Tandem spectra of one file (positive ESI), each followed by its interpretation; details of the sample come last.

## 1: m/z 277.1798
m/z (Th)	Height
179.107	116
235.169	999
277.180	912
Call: Losses from the precursor: C2H2O to 235.169. Assigned ions: 235.169 C15H23O2+, 179.107 C11H15O2+. Likely formula C17H24O3 ([M+H]+, ion C17H25O3+). Observed at 9.0 min.
Possible structures for C17H24O3 [M+H]+ (probability): (3,6-ditert-butyl-2-formylphenyl) acetate, CC(=O)Oc1c(C(C)(C)C)ccc(C(C)(C)C)c1C=O: 0.09 | (2,6-ditert-butyl-4-formylphenyl) acetate, CC(=O)Oc1c(C(C)(C)C)cc(C=O)cc1C(C)(C)C: 0.04 | CC(=O)OC=C1C=C(C(C)(C)C)C(=O)C(C(C)(C)C)=C1: 0.03 | not listed: 0.84

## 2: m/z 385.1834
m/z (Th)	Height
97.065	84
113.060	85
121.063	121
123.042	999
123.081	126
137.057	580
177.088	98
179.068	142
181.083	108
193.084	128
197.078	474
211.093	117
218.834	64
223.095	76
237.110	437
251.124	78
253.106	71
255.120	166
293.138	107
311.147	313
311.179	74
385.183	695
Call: Main product ions: 311.147 C14H24NaO6+, 255.120 C11H20NaO5+, 237.110 C11H18NaO4+, 197.078 C8H14NaO4+, 193.084 C9H14NaO3+, 137.057 C6H10NaO2+. Best ion formula, uncertain: C17H30NaO8+. Observed at 9.1 min.

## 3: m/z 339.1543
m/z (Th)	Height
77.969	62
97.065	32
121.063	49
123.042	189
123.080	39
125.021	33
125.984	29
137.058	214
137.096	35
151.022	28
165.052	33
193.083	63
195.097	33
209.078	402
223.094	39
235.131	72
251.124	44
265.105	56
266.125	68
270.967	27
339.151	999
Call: Small ions: 137.096 C9H13O+, 97.065 C6H9O+. Observed at 9.1 min.

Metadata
Source given for the study: Coral
Acquired on: Q Exactive
Title: Coral Organelles
